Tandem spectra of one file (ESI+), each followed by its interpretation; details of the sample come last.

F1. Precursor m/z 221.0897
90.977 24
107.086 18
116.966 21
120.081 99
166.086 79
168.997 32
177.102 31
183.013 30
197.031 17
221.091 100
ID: Tentative composition C9H14N2NaO3+. Retention time: 1.1 min.

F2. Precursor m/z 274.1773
86.098 10
132.103 11
151.075 41 C9H11O2+
152.108 9 C9H14NO+
168.104 12
169.086 100 C9H13O3+
170.091 11
186.115 11 C12H14N2+•
215.092 12
229.118 43 C10H17N2O4+ loss of C2H7N
ID: Tentative composition C12H24N3O4+. This scan alone may not settle the call. Retention time: 0.9 min.

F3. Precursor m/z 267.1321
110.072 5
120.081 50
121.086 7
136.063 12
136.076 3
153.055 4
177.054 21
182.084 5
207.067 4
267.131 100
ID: Low-mass fragments fit 136.076 C8H10NO+, 120.081 C8H10N+. Commonly read as 120.081 (phenylalanine immonium), though other structures fit. Retention time: 0.6 min.

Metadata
Listed for the study as a whole: Homo sapiens, environmental samples
MS platform: Orbitrap (Q-Exactive)
Preparation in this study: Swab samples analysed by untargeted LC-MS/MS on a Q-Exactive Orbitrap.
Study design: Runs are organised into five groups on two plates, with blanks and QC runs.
Material: swab
